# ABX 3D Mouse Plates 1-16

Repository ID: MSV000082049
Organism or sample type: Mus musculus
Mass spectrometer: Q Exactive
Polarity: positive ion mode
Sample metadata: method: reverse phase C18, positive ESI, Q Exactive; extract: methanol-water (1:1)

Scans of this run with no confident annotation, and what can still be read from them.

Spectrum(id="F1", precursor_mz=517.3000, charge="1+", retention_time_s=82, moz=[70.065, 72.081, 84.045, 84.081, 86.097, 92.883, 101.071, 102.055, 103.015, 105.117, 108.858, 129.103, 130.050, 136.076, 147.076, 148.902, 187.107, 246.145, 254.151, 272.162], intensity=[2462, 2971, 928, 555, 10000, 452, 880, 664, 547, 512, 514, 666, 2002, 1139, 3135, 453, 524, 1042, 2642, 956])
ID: Tentative composition C22H41N6O8+. Class: Carboxylic acids and derivatives.
Annotated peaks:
  70.065 C4H8N+
  72.081 C4H10N+
  84.045 C4H6NO+
  84.081 C5H10N+
  86.097 C5H12N+
  101.071 C4H9N2O+
  102.055 C4H8NO2+
  103.015 C2H3N2O3+
  130.050 C5H8NO3+
  136.076 C8H10NO+
  147.076 C5H11N2O3+
  246.145 C10H20N3O4+
  254.151 C12H20N3O3+

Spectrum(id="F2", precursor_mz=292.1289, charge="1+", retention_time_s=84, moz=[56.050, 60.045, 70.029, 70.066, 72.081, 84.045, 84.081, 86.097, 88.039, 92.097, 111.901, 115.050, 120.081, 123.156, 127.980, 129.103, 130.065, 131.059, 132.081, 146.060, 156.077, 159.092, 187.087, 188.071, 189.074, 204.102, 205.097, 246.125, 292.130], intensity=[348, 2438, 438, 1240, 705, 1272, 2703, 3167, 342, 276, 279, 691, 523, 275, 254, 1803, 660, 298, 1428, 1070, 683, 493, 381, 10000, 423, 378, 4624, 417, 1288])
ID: Likely NC(CO)C(=O)NC(Cc1c[nH]c2ccccc12)C(=O)O or a close isomer (C14H17N3O4, [M+H]+). Class: Carboxylic acids and derivatives.
Possible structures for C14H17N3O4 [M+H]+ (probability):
  NC(CO)C(=O)NC(Cc1c[nH]c2ccccc12)C(=O)O: 73%
  something else: 27%
Annotated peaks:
  60.045 C2H6NO+
  70.029 C3H4NO+
  70.066 C4H8N+
  72.081 C4H10N+
  84.045 C4H6NO+
  84.081 C5H10N+
  86.097 C5H12N+
  115.050 C4H7N2O2+ (C10H11NO2 lost)
  120.081 C8H10N+ (C6H8N2O4 lost)
  130.065 C9H8N+ (C5H10N2O4 lost)
  132.081 C9H10N+ (C5H8N2O4 lost)
  146.060 C9H8NO+ (C5H10N2O3 lost)
  156.077 C6H10N3O2+ (C8H8O2 lost)
  159.092 C10H11N2+ (C4H7NO4 lost)
  188.071 C11H10NO2+ (C3H8N2O2 lost)
  205.097 C11H13N2O2+ (C3H5NO2 lost)
  246.125 C13H16N3O2+ (CH2O2 lost)
  292.130 C14H18N3O4+ precursor

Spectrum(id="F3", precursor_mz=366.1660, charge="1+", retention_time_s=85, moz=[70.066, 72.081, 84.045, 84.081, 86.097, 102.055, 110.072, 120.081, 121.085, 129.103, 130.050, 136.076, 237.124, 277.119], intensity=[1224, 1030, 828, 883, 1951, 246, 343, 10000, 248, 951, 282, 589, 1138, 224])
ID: [M+H]+ of C17H23N3O6; a weak lead is Phe-Ala-Glu, CC(NC(=O)C(N)Cc1ccccc1)C(=O)NC(CCC(=O)O)C(=O)O or something close to it.
Annotated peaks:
  70.066 C4H8N+
  72.081 C4H10N+
  84.045 C4H6NO+
  84.081 C5H10N+
  86.097 C5H12N+
  120.081 C8H10N+
  136.076 C8H10NO+
  237.124 C12H17N2O3+ (C5H7NO3 lost)

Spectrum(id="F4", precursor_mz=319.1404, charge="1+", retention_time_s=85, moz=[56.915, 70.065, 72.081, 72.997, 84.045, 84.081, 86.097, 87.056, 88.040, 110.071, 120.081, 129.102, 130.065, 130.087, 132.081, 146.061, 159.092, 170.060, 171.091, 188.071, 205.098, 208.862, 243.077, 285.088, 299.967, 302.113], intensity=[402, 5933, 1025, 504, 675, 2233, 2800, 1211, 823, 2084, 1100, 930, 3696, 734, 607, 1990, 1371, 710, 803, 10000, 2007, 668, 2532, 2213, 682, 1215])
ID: Likely Asn-Trp, NC(=O)CC(N)C(=O)NC(Cc1c[nH]c2ccccc12)C(=O)O or a close isomer (C15H18N4O4, [M+H]+). Class: Carboxylic acids and derivatives.
Possible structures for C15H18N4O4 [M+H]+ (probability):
  Asn-Trp, NC(=O)CC(N)C(=O)NC(Cc1c[nH]c2ccccc12)C(=O)O: 73%
  something else: 27%
Annotated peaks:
  70.065 C4H8N+
  72.081 C4H10N+
  84.045 C4H6NO+
  84.081 C5H10N+
  86.097 C5H12N+
  87.056 C3H7N2O+
  88.040 C3H6NO2+
  110.071 C5H8N3+
  120.081 C8H10N+ (C7H9N3O4 lost)
  130.065 C9H8N+ (C6H11N3O4 lost)
  130.087 C6H12NO2+ (C9H7N3O2 lost)
  132.081 C9H10N+ (C6H9N3O4 lost)
  146.061 C9H8NO+ (C6H11N3O3 lost)
  159.092 C10H11N2+ (C5H8N2O4 lost)
  170.060 C11H8NO+ (C4H11N3O3 lost)
  171.091 C11H11N2+ (C4H8N2O4 lost)
  188.071 C11H10NO2+ (C4H9N3O2 lost)
  205.098 C11H13N2O2+ (C4H6N2O2 lost)
  243.077 C13H11N2O3+ (C2H8N2O lost)
  302.113 C15H16N3O4+ (NH3 lost)

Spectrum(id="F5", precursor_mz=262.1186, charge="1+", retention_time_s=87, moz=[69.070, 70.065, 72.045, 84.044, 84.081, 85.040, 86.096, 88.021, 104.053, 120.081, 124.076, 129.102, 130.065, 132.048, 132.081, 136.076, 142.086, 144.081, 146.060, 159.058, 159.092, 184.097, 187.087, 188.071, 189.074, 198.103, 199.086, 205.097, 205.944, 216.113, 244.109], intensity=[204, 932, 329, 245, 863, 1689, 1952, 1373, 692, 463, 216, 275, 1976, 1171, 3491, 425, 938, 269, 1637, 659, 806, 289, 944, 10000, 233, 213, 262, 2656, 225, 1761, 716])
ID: [M+H]+ of C13H15N3O3; a weak lead is Glycyl-tryptophan, NCC(=O)NC(Cc1c[nH]c2ccccc12)C(=O)O or something close to it. Class: Carboxylic acids and derivatives.
Possible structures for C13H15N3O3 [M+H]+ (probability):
  Glycyl-tryptophan, NCC(=O)NC(Cc1c[nH]c2ccccc12)C(=O)O: 65%
  something else: 35%
Annotated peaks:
  70.065 C4H8N+ (C9H8N2O3 lost)
  84.081 C5H10N+ (C8H6N2O3 lost)
  85.040 C3H5N2O+ (C10H11NO2 lost)
  86.096 C5H12N+ (C8H4N2O3 lost)
  120.081 C8H10N+ (C5H6N2O3 lost)
  130.065 C9H8N+ (C4H8N2O3 lost)
  132.081 C9H10N+ (C4H6N2O3 lost)
  136.076 C8H10NO+ (C5H6N2O2 lost)
  142.086 C7H12NO2+ (C6H4N2O lost)
  146.060 C9H8NO+ (C4H8N2O2 lost)
  159.092 C10H11N2+ (C3H5NO3 lost)
  187.087 C11H11N2O+ (C2H5NO2 lost)
  188.071 C11H10NO2+ (C2H6N2O lost)
  205.097 C11H13N2O2+ (C2H3NO lost)
  216.113 C12H14N3O+ (CH2O2 lost)
  244.109 C13H14N3O2+ (H2O lost)

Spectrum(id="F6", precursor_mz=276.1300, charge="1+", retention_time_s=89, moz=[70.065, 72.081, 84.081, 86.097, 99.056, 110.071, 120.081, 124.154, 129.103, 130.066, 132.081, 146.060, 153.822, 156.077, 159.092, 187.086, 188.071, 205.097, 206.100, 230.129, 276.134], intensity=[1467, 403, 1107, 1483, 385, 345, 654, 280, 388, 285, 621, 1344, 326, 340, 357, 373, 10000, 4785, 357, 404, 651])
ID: Small ions: 132.081 C9H10N+, 84.081 C5H10N+, 70.065 C4H8N+. No formula scored well. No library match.

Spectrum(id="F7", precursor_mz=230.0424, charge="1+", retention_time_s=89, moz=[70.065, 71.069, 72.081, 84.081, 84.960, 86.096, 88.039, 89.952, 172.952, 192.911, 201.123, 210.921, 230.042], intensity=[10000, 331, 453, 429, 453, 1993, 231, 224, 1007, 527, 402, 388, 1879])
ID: Likely iron adduct ion: FeC9H18OS+. A better scan would help confirm this.

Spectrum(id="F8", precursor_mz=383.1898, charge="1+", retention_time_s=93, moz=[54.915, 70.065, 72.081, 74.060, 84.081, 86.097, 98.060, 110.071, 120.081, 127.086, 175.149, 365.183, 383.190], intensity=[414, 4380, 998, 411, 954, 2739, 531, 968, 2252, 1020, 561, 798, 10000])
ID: C15H28N4NaO6+; most likely C15H28N4O6 as [M+Na]+. No structure assigned. Another ion of the same compound would help confirm this.
Annotated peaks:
  70.065 C4H8N+
  72.081 C4H10N+
  74.060 C3H8NO+
  84.081 C5H10N+
  86.097 C5H12N+
  98.060 C5H8NO+
  110.071 C5H8N3+
  120.081 C8H10N+
  127.086 C6H11N2O+
  175.149 C13H19+
  383.190 C15H28N4NaO6+ precursor

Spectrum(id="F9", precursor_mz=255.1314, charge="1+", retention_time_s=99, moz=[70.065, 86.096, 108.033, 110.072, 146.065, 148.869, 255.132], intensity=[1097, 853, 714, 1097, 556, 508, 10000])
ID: C10H20N2NaO4+; most likely C10H20N2O4 as [M+Na]+. No structure assigned. Class: Carboxylic acids and derivatives. Another ion of the same compound would help confirm this.
Annotated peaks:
  70.065 C4H8N+ (C6H12NNaO4 lost)
  86.096 C5H12N+ (C5H8NNaO4 lost)
  108.033 C5H4N2O+•
  255.132 C10H20N2NaO4+ precursor

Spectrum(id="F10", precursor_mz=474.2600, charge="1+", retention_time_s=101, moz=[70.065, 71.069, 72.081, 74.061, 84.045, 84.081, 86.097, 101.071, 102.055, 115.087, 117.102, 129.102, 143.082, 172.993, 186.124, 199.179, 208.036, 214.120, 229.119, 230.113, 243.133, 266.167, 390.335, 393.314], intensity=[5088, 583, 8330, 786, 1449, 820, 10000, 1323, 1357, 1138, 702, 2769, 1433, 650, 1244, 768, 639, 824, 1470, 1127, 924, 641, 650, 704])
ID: Small ions: 143.082 C6H11N2O2+, 117.102 C5H13N2O+, 115.087 C5H11N2O+, 102.055 C4H8NO2+, 101.071 C4H9N2O+, 86.097 C5H12N+, 84.081 C5H10N+, 84.045 C4H6NO+, 74.061 C3H8NO+, 72.081 C4H10N+, 70.065 C4H8N+. Formula candidates: C25H36N3O6+ (score 0.42, explains 90%). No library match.

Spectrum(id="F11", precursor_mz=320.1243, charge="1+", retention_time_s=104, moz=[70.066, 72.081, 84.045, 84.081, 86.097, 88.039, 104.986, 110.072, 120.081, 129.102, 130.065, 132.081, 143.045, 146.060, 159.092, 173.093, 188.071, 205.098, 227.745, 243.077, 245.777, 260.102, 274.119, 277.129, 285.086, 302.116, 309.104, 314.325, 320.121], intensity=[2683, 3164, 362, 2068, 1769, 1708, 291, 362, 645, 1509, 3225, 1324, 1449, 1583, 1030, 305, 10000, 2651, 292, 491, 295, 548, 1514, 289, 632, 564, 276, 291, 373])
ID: Likely aspartyltryptophan, NC(CC(=O)O)C(=O)NC(Cc1c[nH]c2ccccc12)C(=O)O or a close isomer (C15H17N3O5, [M+H]+). Class: Carboxylic acids and derivatives.
Possible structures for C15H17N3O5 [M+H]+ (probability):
  aspartyltryptophan, NC(CC(=O)O)C(=O)NC(Cc1c[nH]c2ccccc12)C(=O)O: 72%
  NC(CC(=O)NC(Cc1c[nH]c2ccccc12)C(=O)O)C(=O)O: 3%
  something else: 25%
Annotated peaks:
  70.066 C4H8N+
  72.081 C4H10N+
  84.081 C5H10N+
  86.097 C5H12N+
  88.039 C3H6NO2+
  120.081 C8H10N+
  130.065 C9H8N+ (C6H10N2O5 lost)
  132.081 C9H10N+ (C6H8N2O5 lost)
  143.045 C5H7N2O3+ (C10H11NO2 lost)
  146.060 C9H8NO+ (C6H10N2O4 lost)
  159.092 C10H11N2+ (C5H7NO5 lost)
  188.071 C11H10NO2+ (C4H8N2O3 lost)
  205.098 C11H13N2O2+ (C4H5NO3 lost)
  243.077 C13H11N2O3+ (C2H7NO2 lost)
  260.102 C13H14N3O3+ (C2H4O2 lost)
  274.119 C14H16N3O3+ (CH2O2 lost)
  285.086 C15H13N2O4+ (H2O + NH3 lost)
  320.121 C15H18N3O5+ precursor

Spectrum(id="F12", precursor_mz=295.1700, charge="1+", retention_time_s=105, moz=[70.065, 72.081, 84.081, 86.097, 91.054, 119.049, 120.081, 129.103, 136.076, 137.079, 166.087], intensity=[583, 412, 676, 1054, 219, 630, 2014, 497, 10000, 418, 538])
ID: Small ions: 120.081 C8H10N+, 86.097 C5H12N+, 84.081 C5H10N+, 70.065 C4H8N+. No formula scored well. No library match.

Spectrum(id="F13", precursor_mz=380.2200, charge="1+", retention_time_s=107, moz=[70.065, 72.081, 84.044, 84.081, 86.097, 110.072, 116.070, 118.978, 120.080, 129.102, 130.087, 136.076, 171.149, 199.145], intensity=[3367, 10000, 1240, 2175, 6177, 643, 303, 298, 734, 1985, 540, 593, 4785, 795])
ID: [M+H]+ of C19H29N3O5; a weak lead is Val-Val-Tyr, CC(C)C(N)C(=O)NC(C(=O)NC(Cc1ccc(O)cc1)C(=O)O)C(C)C or something close to it. Class: Polypeptides.
Possible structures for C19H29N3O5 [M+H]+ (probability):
  Val-Val-Tyr, CC(C)C(N)C(=O)NC(C(=O)NC(Cc1ccc(O)cc1)C(=O)O)C(C)C: 56%
  something else: 44%
Annotated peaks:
  70.065 C4H8N+
  72.081 C4H10N+
  84.044 C4H6NO+
  84.081 C5H10N+
  86.097 C5H12N+
  110.072 C5H8N3+
  120.080 C8H10N+
  130.087 C6H12NO2+
  136.076 C8H10NO+
  171.149 C9H19N2O+
  199.145 C10H19N2O2+ (C9H11NO3 lost)

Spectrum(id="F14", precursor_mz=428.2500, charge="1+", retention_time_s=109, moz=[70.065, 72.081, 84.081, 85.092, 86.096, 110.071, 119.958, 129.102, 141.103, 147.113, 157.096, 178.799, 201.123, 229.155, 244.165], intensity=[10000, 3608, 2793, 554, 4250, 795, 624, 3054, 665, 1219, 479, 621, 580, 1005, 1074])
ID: Tentative composition C19H34N5O6+. Another ion of the same compound would help confirm this.
Annotated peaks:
  70.065 C4H8N+
  72.081 C4H10N+
  84.081 C5H10N+
  86.096 C5H12N+
  110.071 C5H8N3+
  141.103 C7H13N2O+
  147.113 C6H15N2O2+
  201.123 C9H17N2O3+
  229.155 C11H21N2O3+ (C8H13N3O3 lost)
  244.165 C11H22N3O3+ (C8H12N2O3 lost)

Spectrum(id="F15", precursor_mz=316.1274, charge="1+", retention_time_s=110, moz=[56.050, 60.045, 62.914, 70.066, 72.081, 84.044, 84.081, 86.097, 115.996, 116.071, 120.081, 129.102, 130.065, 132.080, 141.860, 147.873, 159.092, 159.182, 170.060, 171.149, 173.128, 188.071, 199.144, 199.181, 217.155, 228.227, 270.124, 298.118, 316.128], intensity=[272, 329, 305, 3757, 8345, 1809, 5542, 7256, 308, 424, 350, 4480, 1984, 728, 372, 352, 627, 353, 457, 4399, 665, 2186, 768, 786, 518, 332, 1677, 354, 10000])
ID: Small ions: 173.128 C8H17N2O2+, 159.092 C10H11N2+, 132.080 C9H10N+, 130.065 C9H8N+, 116.071 C5H10NO2+, 86.097 C5H12N+, 84.081 C5H10N+, 84.044 C4H6NO+, 72.081 C4H10N+, 70.066 C4H8N+. No formula scored well. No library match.

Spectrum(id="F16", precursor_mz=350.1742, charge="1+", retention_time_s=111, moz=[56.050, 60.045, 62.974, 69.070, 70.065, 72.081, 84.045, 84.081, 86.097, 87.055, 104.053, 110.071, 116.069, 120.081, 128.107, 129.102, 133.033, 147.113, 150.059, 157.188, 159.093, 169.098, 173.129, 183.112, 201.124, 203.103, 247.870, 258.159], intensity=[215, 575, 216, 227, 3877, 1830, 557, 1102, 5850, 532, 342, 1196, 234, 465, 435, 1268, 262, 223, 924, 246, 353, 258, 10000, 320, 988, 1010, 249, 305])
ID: C14H28N3O5S+; most likely C14H27N3O5S as [M+H]+. No structure assigned. Class: Carboxylic acids and derivatives.
Possible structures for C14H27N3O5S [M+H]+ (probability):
  Ser-Ile-Met, CCC(C)C(NC(=O)C(N)CO)C(=O)NC(CCSC)C(=O)O: 30%
  Ser-Leu-Met, CSCCC(NC(=O)C(CC(C)C)NC(=O)C(N)CO)C(=O)O: 16%
  something else: 54%
Annotated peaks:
  60.045 C2H6NO+
  70.065 C4H8N+
  72.081 C4H10N+
  84.045 C4H6NO+
  84.081 C5H10N+
  86.097 C5H12N+
  87.055 C3H7N2O+
  110.071 C5H8N3+
  120.081 C8H10N+
  128.107 C7H14NO+
  150.059 C5H12NO2S+
  173.129 C8H17N2O2+ (C6H11NO3S lost)
  201.124 C9H17N2O3+ (C5H11NO2S lost)
  203.103 C8H15N2O4+ (C6H13NOS lost)
